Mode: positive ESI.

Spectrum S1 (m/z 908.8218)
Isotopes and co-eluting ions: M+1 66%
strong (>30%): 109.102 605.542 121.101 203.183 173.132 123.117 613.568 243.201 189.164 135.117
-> Tentative composition C63H106NO2+. A better scan would help confirm this. Elutes at 9.9 min. CE 20.

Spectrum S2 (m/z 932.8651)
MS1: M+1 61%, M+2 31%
strong (>30%): 633.581 [C41H77O4+] 605.555 [C39H73O4+] 631.550 634.584 932.852 577.516
medium (5-30%): 606.558 659.605 632.570 578.523
-> Composition C59H114NO6+; not identified further. Class: Glycerolipids. A better scan would help confirm this. Confidence 0.98. Elutes at 9.9 min. CE 20.

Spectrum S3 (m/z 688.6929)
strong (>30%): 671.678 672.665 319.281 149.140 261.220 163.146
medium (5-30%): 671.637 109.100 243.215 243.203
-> Fragments with one fitting formula: 149.140 C5H17N4O+. Elutes at 9.8 min. CE 20.

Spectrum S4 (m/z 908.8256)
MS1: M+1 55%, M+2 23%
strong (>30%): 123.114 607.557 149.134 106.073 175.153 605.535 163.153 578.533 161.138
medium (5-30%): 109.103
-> Tentative composition C63H106NO2+. A better scan would help confirm this. Some main peaks are unassigned, so the spectrum may be mixed. Elutes at 9.9 min. CE 20.

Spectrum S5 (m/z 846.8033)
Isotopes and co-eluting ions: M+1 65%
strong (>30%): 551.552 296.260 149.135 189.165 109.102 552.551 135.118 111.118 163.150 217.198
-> Fragments with one fitting formula: 163.150 C12H19+, 111.118 C8H15+, 109.102 C8H13+. Elutes at 9.9 min. CE 20.

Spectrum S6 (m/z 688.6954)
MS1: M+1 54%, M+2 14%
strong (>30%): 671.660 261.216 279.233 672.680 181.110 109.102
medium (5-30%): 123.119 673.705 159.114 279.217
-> Tentative composition C46H90NO2+. Elutes at 9.8 min. CE 20.

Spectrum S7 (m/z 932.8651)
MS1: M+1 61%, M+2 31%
strong (>30%): 633.577 605.548 [C39H73O4+] 631.568 [C41H75O4+] 634.578 606.549 932.860 [C59H114NO6+ precursor]
medium (5-30%): 632.571 603.540 [C39H71O4+] 660.602 659.588 [C42H77NO4+•]
-> Composition C59H114NO6+; not identified further. Class: Glycerolipids. Confidence 1.00. Elutes at 9.9 min. CE 20.

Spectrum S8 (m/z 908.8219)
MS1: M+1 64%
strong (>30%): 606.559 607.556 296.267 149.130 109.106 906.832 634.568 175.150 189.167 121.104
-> Tentative composition C63H106NO2+. A better scan would help confirm this. Some main peaks are unassigned, so the spectrum may be mixed. Elutes at 9.9 min. CE 20.

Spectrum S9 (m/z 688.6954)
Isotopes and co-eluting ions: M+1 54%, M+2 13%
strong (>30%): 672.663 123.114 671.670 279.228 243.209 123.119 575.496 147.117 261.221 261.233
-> Tentative composition C46H90NO2+. Elutes at 9.8 min. CE 20.

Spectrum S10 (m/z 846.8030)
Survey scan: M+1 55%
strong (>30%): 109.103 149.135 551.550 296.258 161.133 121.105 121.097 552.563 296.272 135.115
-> Fragments with one fitting formula: 161.133 C12H17+. Elutes at 9.9 min. CE 20.

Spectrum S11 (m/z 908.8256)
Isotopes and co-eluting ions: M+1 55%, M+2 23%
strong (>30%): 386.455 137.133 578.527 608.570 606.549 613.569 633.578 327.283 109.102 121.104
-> Tentative composition C63H106NO2+. A better scan would help confirm this. Elutes at 9.9 min. CE 20.

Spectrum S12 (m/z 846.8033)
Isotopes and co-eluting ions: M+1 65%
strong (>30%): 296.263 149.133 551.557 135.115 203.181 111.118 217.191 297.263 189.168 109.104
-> Fragments with one fitting formula: 149.133 C11H17+. Elutes at 9.9 min. CE 20.

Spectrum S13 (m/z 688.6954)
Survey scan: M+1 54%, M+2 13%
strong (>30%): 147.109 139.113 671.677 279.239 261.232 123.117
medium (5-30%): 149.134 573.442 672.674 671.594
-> Fragments with one fitting formula: 149.134 C11H17+, 139.113 C9H15O+. Elutes at 9.8 min. CE 20.

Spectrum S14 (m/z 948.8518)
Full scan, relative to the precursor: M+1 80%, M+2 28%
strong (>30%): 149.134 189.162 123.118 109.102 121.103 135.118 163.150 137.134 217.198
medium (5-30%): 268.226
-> Fragments with one fitting formula: 149.134 C11H17+, 109.102 C8H13+. Elutes at 9.9 min. CE 20.

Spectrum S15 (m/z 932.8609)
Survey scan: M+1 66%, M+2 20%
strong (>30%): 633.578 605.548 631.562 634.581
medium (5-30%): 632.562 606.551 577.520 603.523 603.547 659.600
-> Composition C59H114NO6+; not identified further. Elutes at 9.9 min. CE 20.

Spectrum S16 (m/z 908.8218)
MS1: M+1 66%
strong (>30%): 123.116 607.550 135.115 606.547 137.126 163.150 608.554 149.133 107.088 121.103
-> Tentative composition C63H106NO2+. A better scan would help confirm this. Elutes at 9.9 min. CE 20.

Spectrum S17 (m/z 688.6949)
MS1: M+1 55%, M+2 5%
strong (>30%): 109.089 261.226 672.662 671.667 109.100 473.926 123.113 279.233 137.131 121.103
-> No annotation. Elutes at 9.8 min. CE 20.

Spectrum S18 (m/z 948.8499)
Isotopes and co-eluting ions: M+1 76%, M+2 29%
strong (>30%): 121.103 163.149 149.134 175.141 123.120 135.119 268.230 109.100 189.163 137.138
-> Fragments with one fitting formula: 163.149 C12H19+. Elutes at 9.9 min. CE 20.

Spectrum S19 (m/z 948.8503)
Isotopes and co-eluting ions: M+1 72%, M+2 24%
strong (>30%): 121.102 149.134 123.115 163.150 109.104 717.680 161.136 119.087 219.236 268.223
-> Fragments with one fitting formula: 119.087 C9H11+. Elutes at 9.9 min. CE 20.

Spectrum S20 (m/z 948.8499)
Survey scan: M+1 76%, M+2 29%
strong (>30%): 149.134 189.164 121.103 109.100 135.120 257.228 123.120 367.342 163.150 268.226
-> Fragments with one fitting formula: 163.150 C12H19+. Elutes at 9.9 min. CE 20.

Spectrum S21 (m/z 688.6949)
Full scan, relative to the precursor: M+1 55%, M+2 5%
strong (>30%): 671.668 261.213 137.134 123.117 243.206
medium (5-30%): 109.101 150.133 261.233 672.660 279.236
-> Fragments with one fitting formula: 109.101 C8H13+. Elutes at 9.8 min. CE 20.

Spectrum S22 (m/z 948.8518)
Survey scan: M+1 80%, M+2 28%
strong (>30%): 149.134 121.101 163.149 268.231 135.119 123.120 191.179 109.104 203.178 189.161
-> Fragments with one fitting formula: 163.149 C12H19+. Elutes at 9.9 min. CE 20.

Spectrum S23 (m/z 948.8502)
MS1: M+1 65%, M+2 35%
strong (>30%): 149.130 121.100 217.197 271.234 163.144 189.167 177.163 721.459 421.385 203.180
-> Fragments with one fitting formula: 163.144 C7H19N2O2+. Elutes at 9.9 min. CE 20.

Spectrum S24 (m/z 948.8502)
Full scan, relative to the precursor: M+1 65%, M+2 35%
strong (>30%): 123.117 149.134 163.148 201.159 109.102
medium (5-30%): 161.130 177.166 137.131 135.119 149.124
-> Fragments with one fitting formula: 163.148 C12H19+, 149.134 C11H17+, 109.102 C8H13+. Elutes at 9.8 min. CE 20.

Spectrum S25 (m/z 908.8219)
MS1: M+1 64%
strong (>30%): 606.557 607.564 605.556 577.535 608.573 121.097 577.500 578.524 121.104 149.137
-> Tentative composition C63H106NO2+. A better scan would help confirm this. Elutes at 9.9 min. CE 20.

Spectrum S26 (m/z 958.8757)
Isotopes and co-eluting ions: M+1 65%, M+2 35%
strong (>30%): 631.563 659.599 [C43H79O4+] 632.576 [C41H76O4+•]
medium (5-30%): 958.871 660.597 [C42H78NO4+] 603.531 661.610 633.566 407.370 [C30H47+]
weak (<5%): 293.286
-> Composition C61H116NO6+; not identified further. Class: Glycerolipids. Confidence 0.99. Elutes at 9.9 min. CE 20.

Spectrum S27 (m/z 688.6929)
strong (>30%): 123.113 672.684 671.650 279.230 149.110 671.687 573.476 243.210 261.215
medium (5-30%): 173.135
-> Unassigned. Elutes at 9.8 min. CE 20.

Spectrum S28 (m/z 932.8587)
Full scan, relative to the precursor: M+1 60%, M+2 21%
strong (>30%): 633.579 605.550 [C39H73O4+] 631.561 634.575 [C40H76NO4+] 932.857 [C59H114NO6+ precursor]
medium (5-30%): 603.527 [C38H69NO4+•] 606.560 634.598 604.533 [C38H70NO4+] 632.570
-> Composition C59H114NO6+; not identified further. Class: Glycerolipids. Confidence 1.00. Elutes at 9.9 min. CE 20.

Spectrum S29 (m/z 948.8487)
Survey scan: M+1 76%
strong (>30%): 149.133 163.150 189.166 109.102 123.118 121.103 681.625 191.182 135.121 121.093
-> Fragments with one fitting formula: 163.150 C12H19+, 149.133 C11H17+, 109.102 C8H13+. Elutes at 9.9 min. CE 20.

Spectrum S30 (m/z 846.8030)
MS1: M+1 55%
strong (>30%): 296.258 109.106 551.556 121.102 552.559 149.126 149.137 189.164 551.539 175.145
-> Not annotated. Elutes at 9.9 min. CE 20.

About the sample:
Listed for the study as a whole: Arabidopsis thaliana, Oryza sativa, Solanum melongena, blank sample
Acquired on: Waters XEVO-G2QTOF
Data set: A lipidome atlas in MS-DIAL 4 (Plants study)
Repository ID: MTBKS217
